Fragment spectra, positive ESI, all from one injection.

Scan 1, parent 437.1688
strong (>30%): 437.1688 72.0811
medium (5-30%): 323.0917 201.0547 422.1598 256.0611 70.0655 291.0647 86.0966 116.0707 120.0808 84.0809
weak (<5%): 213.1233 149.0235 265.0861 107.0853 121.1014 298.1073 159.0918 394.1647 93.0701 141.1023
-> Tentatively N-acetylphenylalanine, CC(=O)NC(Cc1ccccc1)C(=O)O or a related isomer (C11H13NO3, [2M+Na]+). Another ion of the same compound would help confirm this. Estimated probability 0.56. Retention time: 143 s.
Peak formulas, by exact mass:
- 437.1688 C22H26N2NaO6+ (precursor)
- 323.0917 C19H15O5+ (loss of C3H11N2NaO)
- 298.1073 C17H16NO4+ (loss of C5H10NNaO2)
- 265.0861 C17H13O3+ (loss of C5H13N2NaO3)
- 256.0611 C14H10NO4+ (loss of C8H16NNaO2)
- 213.1233 C10H17N2O3+
- 201.0547 C12H9O3+
- 159.0918 C10H11N2+
- 149.0235 C8H5O3+
- 141.1023 C7H13N2O+
- 121.1014 C9H13+
- 120.0808 C8H10N+
- 116.0707 C5H10NO2+
- 107.0853 C8H11+
- 93.0701 C7H9+
- 86.0966 C5H12N+
- 84.0809 C5H10N+
- 72.0811 C4H10N+
- 70.0655 C4H8N+

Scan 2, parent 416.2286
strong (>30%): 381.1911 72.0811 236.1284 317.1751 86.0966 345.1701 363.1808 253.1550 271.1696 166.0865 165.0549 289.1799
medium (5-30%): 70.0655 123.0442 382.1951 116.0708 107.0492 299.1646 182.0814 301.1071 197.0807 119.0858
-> Ion formula probably C20H34NO8+. Estimated probability 0.81. Retention time: 144 s.
Peak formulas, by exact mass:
- 381.1911 C20H29O7+ (loss of H2O + NH3)
- 363.1808 C20H27O6+ (loss of 2 H2O + NH3)
- 345.1701 C20H25O5+ (loss of H9NO3)
- 317.1751 C19H25O4+ (loss of CH9NO4)
- 299.1646 C19H23O3+ (loss of CH11NO5)
- 289.1799 C18H25O3+ (loss of C2H9NO5)
- 271.1696 C18H23O2+ (loss of C2H11NO6)
- 236.1284 C13H18NO3+ (loss of C7H16O5)
- 197.0807 C10H13O4+
- 182.0814 C9H12NO3+
- 166.0865 C9H12NO2+
- 165.0549 C9H9O3+
- 123.0442 C7H7O2+
- 119.0858 C9H11+
- 107.0492 C7H7O+

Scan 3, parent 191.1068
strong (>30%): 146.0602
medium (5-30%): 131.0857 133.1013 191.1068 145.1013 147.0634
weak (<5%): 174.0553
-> Ion formula C12H15O2+; adduct and structure open. This scan alone may not settle the call. Some main peaks are unassigned, so the spectrum may be mixed. Retention time: 145 s.

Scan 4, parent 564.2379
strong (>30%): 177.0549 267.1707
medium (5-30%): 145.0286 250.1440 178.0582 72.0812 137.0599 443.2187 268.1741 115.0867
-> Low-mass fragments fit 137.0599 C8H9O2+, 115.0867 C5H11N2O+, 72.0812 C4H10N+. Ranked ion formulas (unconfirmed): C27H38N3O8S+ 0.19. Retention time: 145 s.

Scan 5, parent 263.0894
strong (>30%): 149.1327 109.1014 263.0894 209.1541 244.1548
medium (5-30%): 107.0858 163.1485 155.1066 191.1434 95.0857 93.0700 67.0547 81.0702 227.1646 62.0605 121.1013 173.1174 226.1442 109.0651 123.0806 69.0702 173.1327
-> Ion C12H16NaO5+, likely [M+Na]+ of C12H16O5; structure open. Another ion of the same compound would help confirm this. Estimated probability 0.89. Retention time: 146 s.
Peak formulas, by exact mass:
- 263.0894 C12H16NaO5+ (precursor)
- 155.1066 C9H15O2+ (loss of C3HNaO3)
- 123.0806 C8H11O+ (loss of C4H5NaO4)
- 121.1013 C9H13+ (loss of C3H3NaO5)
- 109.1014 C8H13+ (loss of C4H3NaO5)
- 109.0651 C7H9O+ (loss of C5H7NaO4)
- 107.0858 C8H11+ (loss of C4H5NaO5)
- 95.0857 C7H11+ (loss of C5H5NaO5)
- 93.0700 C7H9+ (loss of C5H7NaO5)
- 81.0702 C6H9+ (loss of C6H7NaO5)
- 69.0702 C5H9+ (loss of C7H7NaO5)
- 67.0547 C5H7+ (loss of C7H9NaO5)

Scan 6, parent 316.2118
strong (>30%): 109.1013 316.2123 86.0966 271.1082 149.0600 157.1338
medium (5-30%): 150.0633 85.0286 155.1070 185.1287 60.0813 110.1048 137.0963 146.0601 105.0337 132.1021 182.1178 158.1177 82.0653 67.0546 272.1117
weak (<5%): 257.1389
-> A weak lead: CAR 9:1;O, C16H29NO5, [M+H]+. Estimated probability 0.58. Retention time: 146 s.
Peak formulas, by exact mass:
- 316.2123 C16H30NO5+ (precursor)
- 257.1389 C13H21O5+ (loss of C3H9N)
- 182.1178 C10H16NO2+ (loss of C6H14O3)
- 158.1177 C8H16NO2+ (loss of C8H14O3)
- 155.1070 C9H15O2+ (loss of C7H15NO3)
- 149.0600 C9H9O2+ (loss of C7H21NO3)
- 146.0601 C9H8NO+ (loss of C7H22O4)
- 137.0963 C9H13O+ (loss of C7H17NO4)
- 132.1021 C6H14NO2+ (loss of C10H16O3)
- 109.1013 C8H13+
- 105.0337 C7H5O+
- 86.0966 C5H12N+
- 85.0286 C4H5O2+
- 82.0653 C5H8N+
- 67.0546 C5H7+
- 60.0813 C3H10N+

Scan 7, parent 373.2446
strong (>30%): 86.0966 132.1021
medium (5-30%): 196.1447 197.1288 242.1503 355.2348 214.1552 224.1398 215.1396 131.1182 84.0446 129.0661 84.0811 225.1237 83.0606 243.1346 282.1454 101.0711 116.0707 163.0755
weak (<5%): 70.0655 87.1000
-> Tentatively Gln-Leu-Ile, CCC(C)C(NC(=O)C(CC(C)C)NC(=O)C(N)CCC(N)=O)C(=O)O or a related isomer (C17H32N4O5, [M+H]+). Estimated probability 0.51. Retention time: 146 s.
Peak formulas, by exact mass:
- 355.2348 C17H31N4O4+ (loss of H2O)
- 243.1346 C11H19N2O4+ (loss of C6H14N2O)
- 242.1503 C11H20N3O3+ (loss of C6H13NO2)
- 225.1237 C11H17N2O3+ (loss of C6H16N2O2)
- 224.1398 C11H18N3O2+ (loss of C6H15NO3)
- 215.1396 C10H19N2O3+ (loss of C7H14N2O2)
- 214.1552 C10H20N3O2+ (loss of C7H13NO3)
- 197.1288 C10H17N2O2+ (loss of C7H16N2O3)
- 196.1447 C10H18N3O+ (loss of C7H15NO4)
- 163.0755 C10H11O2+
- 132.1021 C6H14NO2+
- 131.1182 C6H15N2O+
- 129.0661 C5H9N2O2+
- 116.0707 C5H10NO2+
- 101.0711 C4H9N2O+
- 86.0966 C5H12N+
- 84.0811 C5H10N+
- 84.0446 C4H6NO+
- 83.0606 C4H7N2+
- 70.0655 C4H8N+

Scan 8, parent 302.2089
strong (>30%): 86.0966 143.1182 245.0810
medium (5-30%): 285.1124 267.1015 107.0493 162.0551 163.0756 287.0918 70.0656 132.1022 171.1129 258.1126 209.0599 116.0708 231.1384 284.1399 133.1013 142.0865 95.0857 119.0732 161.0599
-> Ion formula probably C14H28N3O4+. This scan alone may not settle the call. Estimated probability 0.65. Retention time: 147 s.
Peak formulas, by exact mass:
- 171.1129 C8H15N2O2+ (loss of C6H13NO2)
- 163.0756 C10H11O2+ (loss of C4H17N3O2)
- 162.0551 C9H8NO2+ (loss of C5H20N2O2)
- 161.0599 C10H9O2+ (loss of C4H19N3O2)
- 143.1182 C7H15N2O+ (loss of C7H13NO3)
- 142.0865 C7H12NO2+ (loss of C7H16N2O2)
- 133.1013 C10H13+ (loss of C4H15N3O4)
- 132.1022 C6H14NO2+ (loss of C8H14N2O2)
- 116.0708 C5H10NO2+ (loss of C9H18N2O2)
- 107.0493 C7H7O+ (loss of C7H21N3O3)
- 95.0857 C7H11+
- 86.0966 C5H12N+
- 70.0656 C4H8N+

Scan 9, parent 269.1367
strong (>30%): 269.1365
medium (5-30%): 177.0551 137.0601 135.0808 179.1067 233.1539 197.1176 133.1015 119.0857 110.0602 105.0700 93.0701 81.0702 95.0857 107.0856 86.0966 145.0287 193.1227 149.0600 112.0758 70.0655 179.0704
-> Low-mass fragments fit 137.0601 C8H9O2+, 133.1015 C10H13+, 119.0857 C9H11+, 112.0758 C6H10NO+, 110.0602 C6H8NO+, 107.0856 C8H11+, 105.0700 C8H9+, 95.0857 C7H11+, 93.0701 C7H9+, 86.0966 C5H12N+, 81.0702 C6H9+, 70.0655 C4H8N+. Commonly read as 86.0966 (leucine or isoleucine immonium), 70.0655 (proline immonium), though other structures fit. Retention time: 147 s.

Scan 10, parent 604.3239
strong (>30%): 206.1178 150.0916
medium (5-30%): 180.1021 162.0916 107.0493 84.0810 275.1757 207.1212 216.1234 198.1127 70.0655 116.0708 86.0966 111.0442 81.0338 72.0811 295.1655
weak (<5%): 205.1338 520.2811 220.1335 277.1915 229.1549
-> Ion formula probably C31H46N3O9+. Estimated probability 0.59. Retention time: 147 s.
Candidates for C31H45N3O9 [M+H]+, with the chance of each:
- O=C(CCc1ccc(O)cc1)NCCCN(CCCCNCC(=O)C(O)C(O)C(O)CO)C(=O)CCc1ccc(O)cc1 (in silico): 0.14
- other: 0.86
Peak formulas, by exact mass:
- 520.2811 C30H38N3O5+ (loss of CH8O4)
- 295.1655 C15H23N2O4+
- 277.1915 C16H25N2O2+
- 275.1757 C16H23N2O2+
- 229.1549 C11H21N2O3+
- 220.1335 C13H18NO2+
- 216.1234 C10H18NO4+
- 206.1178 C12H16NO2+
- 205.1338 C12H17N2O+
- 198.1127 C10H16NO3+
- 180.1021 C10H14NO2+
- 162.0916 C10H12NO+
- 150.0916 C9H12NO+
- 116.0708 C5H10NO2+
- 111.0442 C6H7O2+
- 107.0493 C7H7O+
- 86.0966 C5H12N+
- 84.0810 C5H10N+
- 81.0338 C5H5O+
- 72.0811 C4H10N+
- 70.0655 C4H8N+

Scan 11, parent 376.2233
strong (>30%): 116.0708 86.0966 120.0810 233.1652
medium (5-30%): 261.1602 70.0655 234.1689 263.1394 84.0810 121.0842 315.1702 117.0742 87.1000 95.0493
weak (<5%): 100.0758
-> Tentatively Leu-Phe-Pro, CC(C)CC(N)C(=O)NC(Cc1ccccc1)C(=O)N1CCCC1C(=O)O or a related isomer (C20H29N3O4, [M+H]+). Estimated probability 0.52. Retention time: 148 s.
Candidates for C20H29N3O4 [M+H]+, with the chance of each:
- Leu-Phe-Pro, CC(C)CC(N)C(=O)NC(Cc1ccccc1)C(=O)N1CCCC1C(=O)O: 0.25
- Ile-Phe-Pro, CCC(C)C(N)C(=O)NC(Cc1ccccc1)C(=O)N1CCCC1C(=O)O: 0.09
- Phe-Leu-Pro, CC(C)CC(NC(=O)C(N)Cc1ccccc1)C(=O)N1CCCC1C(=O)O: 0.04
- Phe-Ile-Pro, CCC(C)C(NC(=O)C(N)Cc1ccccc1)C(=O)N1CCCC1C(=O)O: 0.04
- other: 0.58
Peak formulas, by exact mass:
- 315.1702 C18H23N2O3+ (loss of C2H7NO)
- 263.1394 C14H19N2O3+ (loss of C6H11NO)
- 261.1602 C15H21N2O2+ (loss of C5H9NO2)
- 233.1652 C14H21N2O+ (loss of C6H9NO3)
- 120.0810 C8H10N+
- 116.0708 C5H10NO2+
- 100.0758 C5H10NO+
- 95.0493 C6H7O+
- 86.0966 C5H12N+
- 84.0810 C5H10N+
- 70.0655 C4H8N+

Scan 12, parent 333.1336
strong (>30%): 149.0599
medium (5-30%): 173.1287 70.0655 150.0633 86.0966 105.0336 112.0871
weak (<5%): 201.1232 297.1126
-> Low-mass fragments fit 173.1287 C8H17N2O2+, 112.0871 C5H10N3+, 86.0966 C5H12N+, 70.0655 C4H8N+. Commonly read as 70.0655 (proline immonium), though other structures fit. Retention time: 149 s.

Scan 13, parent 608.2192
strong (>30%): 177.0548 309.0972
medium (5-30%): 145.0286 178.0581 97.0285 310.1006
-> Tentatively COc1cc(C=CC(=O)OCC2OC(OC3C(O)COC(OC4COC(O)C(O)C4O)C3O)C(O)C2O)ccc1O or a related isomer (C25H34O16, [M+NH4]+). Estimated probability 0.52. Retention time: 149 s.
Peak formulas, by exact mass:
- 309.0972 C15H17O7+
- 177.0548 C10H9O3+
- 145.0286 C9H5O2+
- 97.0285 C5H5O2+

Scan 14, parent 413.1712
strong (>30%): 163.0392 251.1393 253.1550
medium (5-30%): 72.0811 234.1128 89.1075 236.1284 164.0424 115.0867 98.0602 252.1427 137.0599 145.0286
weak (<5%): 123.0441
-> [M+H]+ of C22H24N2O6; best candidate, uncertain: Dicaffeoylputrescine, O=C(C=Cc1ccc(O)c(O)c1)NCCCCNC(=O)C=Cc1ccc(O)c(O)c1. Class: Cinnamic acids and derivatives. Estimated probability 0.63. Retention time: 151 s.
Candidates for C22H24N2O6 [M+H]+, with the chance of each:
- Dicaffeoylputrescine, O=C(C=Cc1ccc(O)c(O)c1)NCCCCNC(=O)C=Cc1ccc(O)c(O)c1: 0.63
- other: 0.37
Peak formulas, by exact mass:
- 251.1393 C13H19N2O3+ (loss of C9H6O3)
- 236.1284 C13H18NO3+ (loss of C9H7NO3)
- 234.1128 C13H16NO3+ (loss of C9H9NO3)
- 163.0392 C9H7O3+
- 145.0286 C9H5O2+
- 137.0599 C8H9O2+
- 123.0441 C7H7O2+
- 115.0867 C5H11N2O+
- 98.0602 C5H8NO+
- 89.1075 C4H13N2+
- 72.0811 C4H10N+

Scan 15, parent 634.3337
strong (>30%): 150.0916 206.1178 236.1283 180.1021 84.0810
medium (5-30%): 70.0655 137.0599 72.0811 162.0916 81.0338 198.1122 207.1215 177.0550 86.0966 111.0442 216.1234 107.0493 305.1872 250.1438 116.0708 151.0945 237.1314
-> Low-mass fragments fit 150.0916 C9H12NO+, 137.0599 C8H9O2+, 116.0708 C5H10NO2+, 111.0442 C6H7O2+, 107.0493 C7H7O+, 86.0966 C5H12N+, 84.0810 C5H10N+, 81.0338 C5H5O+, 72.0811 C4H10N+, 70.0655 C4H8N+. Commonly read as 84.0810 (lysine or pipecolate immonium), 70.0655 (proline immonium), though other structures fit. Ranked ion formulas (unconfirmed): C32H48N3O10+ 0.25. Retention time: 151 s.

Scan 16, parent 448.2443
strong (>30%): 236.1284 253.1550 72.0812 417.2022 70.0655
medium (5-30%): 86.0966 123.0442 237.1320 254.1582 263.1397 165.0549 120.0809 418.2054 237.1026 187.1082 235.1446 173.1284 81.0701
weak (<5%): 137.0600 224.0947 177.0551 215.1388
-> Ion formula probably C23H34N3O6+. Estimated probability 0.63. Retention time: 152 s.
Peak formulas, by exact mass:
- 417.2022 C22H29N2O6+ (loss of CH5N)
- 263.1397 C14H19N2O3+ (loss of C9H15NO3)
- 253.1550 C13H21N2O3+ (loss of C10H13NO3)
- 237.1026 C15H13N2O+
- 236.1284 C13H18NO3+
- 235.1446 C13H19N2O2+
- 215.1388 C10H19N2O3+
- 187.1082 C8H15N2O3+
- 177.0551 C10H9O3+
- 173.1284 C8H17N2O2+
- 165.0549 C9H9O3+
- 137.0600 C8H9O2+
- 123.0442 C7H7O2+
- 120.0809 C8H10N+
- 86.0966 C5H12N+
- 81.0701 C6H9+
- 72.0812 C4H10N+
- 70.0655 C4H8N+

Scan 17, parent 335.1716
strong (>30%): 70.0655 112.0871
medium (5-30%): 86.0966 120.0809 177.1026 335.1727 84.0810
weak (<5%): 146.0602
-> Ion formula probably C16H23N4O4+. Estimated probability 0.66. Retention time: 152 s.
Peak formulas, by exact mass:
- 335.1727 C16H23N4O4+ (precursor)
- 177.1026 C10H13N2O+ (loss of C6H10N2O3)
- 146.0602 C9H8NO+ (loss of C7H15N3O3)
- 120.0809 C8H10N+
- 112.0871 C5H10N3+
- 86.0966 C5H12N+
- 84.0810 C5H10N+
- 70.0655 C4H8N+

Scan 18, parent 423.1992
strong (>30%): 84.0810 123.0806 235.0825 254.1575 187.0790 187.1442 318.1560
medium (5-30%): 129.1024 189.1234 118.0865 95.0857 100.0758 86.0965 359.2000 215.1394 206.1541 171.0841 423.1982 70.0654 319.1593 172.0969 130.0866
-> Ion C18H35N2O5S2+, likely [M+H]+ of C18H34N2O5S2; structure open. Estimated probability 0.78. Retention time: 152 s.
Peak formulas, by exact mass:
- 423.1982 C18H35N2O5S2+ (precursor)
- 359.2000 C17H31N2O4S+ (loss of CH4OS)
- 318.1560 C15H28NO2S2+ (loss of C3H7NO3)
- 254.1575 C14H24NOS+ (loss of C4H11NO4S)
- 235.0825 C10H19O2S2+ (loss of C8H16N2O3)
- 215.1394 C10H19N2O3+
- 206.1541 C13H20NO+
- 189.1234 C8H17N2O3+
- 187.1442 C9H19N2O2+
- 187.0790 C9H15O2S+
- 172.0969 C8H14NO3+
- 171.0841 C9H15OS+
- 130.0866 C6H12NO2+
- 129.1024 C6H13N2O+
- 123.0806 C8H11O+
- 118.0865 C5H12NO2+
- 100.0758 C5H10NO+
- 95.0857 C7H11+
- 86.0965 C5H12N+
- 84.0810 C5H10N+
- 70.0654 C4H8N+

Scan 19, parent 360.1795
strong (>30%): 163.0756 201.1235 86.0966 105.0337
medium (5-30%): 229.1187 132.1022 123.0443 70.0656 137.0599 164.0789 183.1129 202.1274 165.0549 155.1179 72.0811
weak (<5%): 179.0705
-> Low-mass fragments fit 155.1179 C8H15N2O+, 137.0599 C8H9O2+, 132.1022 C6H14NO2+, 123.0443 C7H7O2+, 86.0966 C5H12N+, 72.0811 C4H10N+, 70.0656 C4H8N+. Commonly read as 86.0966 (leucine or isoleucine immonium), though other structures fit. Retention time: 152 s.

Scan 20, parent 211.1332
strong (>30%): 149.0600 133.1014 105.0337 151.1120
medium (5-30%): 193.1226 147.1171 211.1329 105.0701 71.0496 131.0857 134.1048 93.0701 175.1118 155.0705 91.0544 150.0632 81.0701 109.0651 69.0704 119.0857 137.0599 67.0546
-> [M+H]+ of C12H18O3; best candidate, uncertain: Jasmonic acid, CCC=CCC1C(=O)CCC1CC(=O)O. Estimated probability 0.53. Retention time: 153 s.
Candidates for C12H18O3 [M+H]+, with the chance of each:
- Jasmonic acid, CCC=CCC1C(=O)CCC1CC(=O)O: 0.53
- other: 0.47
Peak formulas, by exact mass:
- 211.1329 C12H19O3+ (precursor)
- 193.1226 C12H17O2+ (loss of H2O)
- 175.1118 C12H15O+ (loss of 2 H2O)
- 155.0705 C8H11O3+ (loss of C4H8)
- 151.1120 C10H15O+ (loss of C2H4O2)
- 149.0600 C9H9O2+ (loss of C3H10O)
- 147.1171 C11H15+ (loss of CH2O2 + H2O)
- 137.0599 C8H9O2+ (loss of C4H10O)
- 133.1014 C10H13+ (loss of C2H6O3)
- 131.0857 C10H11+ (loss of C2H8O3)
- 119.0857 C9H11+ (loss of C3H8O3)
- 109.0651 C7H9O+ (loss of C5H10O2)
- 105.0701 C8H9+ (loss of C4H10O3)
- 105.0337 C7H5O+ (loss of C5H14O2)
- 93.0701 C7H9+ (loss of C5H10O3)
- 91.0544 C7H7+ (loss of C5H12O3)
- 81.0701 C6H9+ (loss of C6H10O3)
- 71.0496 C4H7O+ (loss of C8H12O2)
- 69.0704 C5H9+ (loss of C7H10O3)
- 67.0546 C5H7+ (loss of C7H12O3)

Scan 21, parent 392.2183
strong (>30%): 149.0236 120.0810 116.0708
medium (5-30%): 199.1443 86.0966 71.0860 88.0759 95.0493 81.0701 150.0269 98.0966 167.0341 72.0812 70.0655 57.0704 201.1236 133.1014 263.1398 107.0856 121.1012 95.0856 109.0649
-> Ion formula probably C20H30N3O5+. Estimated probability 0.56. Retention time: 153 s.
Peak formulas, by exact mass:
- 263.1398 C14H19N2O3+ (loss of C6H11NO2)
- 201.1236 C9H17N2O3+ (loss of C11H13NO2)
- 199.1443 C10H19N2O2+ (loss of C10H11NO3)
- 167.0341 C8H7O4+
- 149.0236 C8H5O3+
- 133.1014 C10H13+
- 121.1012 C9H13+
- 120.0810 C8H10N+
- 116.0708 C5H10NO2+
- 109.0649 C7H9O+
- 107.0856 C8H11+
- 98.0966 C6H12N+
- 95.0856 C7H11+
- 95.0493 C6H7O+
- 88.0759 C4H10NO+
- 86.0966 C5H12N+
- 81.0701 C6H9+
- 72.0812 C4H10N+
- 71.0860 C5H11+
- 70.0655 C4H8N+
- 57.0704 C4H9+

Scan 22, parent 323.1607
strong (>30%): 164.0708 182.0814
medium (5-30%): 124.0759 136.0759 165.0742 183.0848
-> Ion formula probably C16H23N2O5+. Estimated probability 0.51. Retention time: 153 s.
Peak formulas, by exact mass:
- 182.0814 C9H12NO3+ (loss of C7H11NO2)
- 164.0708 C9H10NO2+ (loss of C7H13NO3)
- 136.0759 C8H10NO+ (loss of C8H13NO4)
- 124.0759 C7H10NO+ (loss of C9H13NO4)

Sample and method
Source: Mus musculus
MS platform: Q Exactive
Material: feces
Method: C18 positive mode DDA Q Exactive
Data set: Maternal Infant Mouse Antibiotics
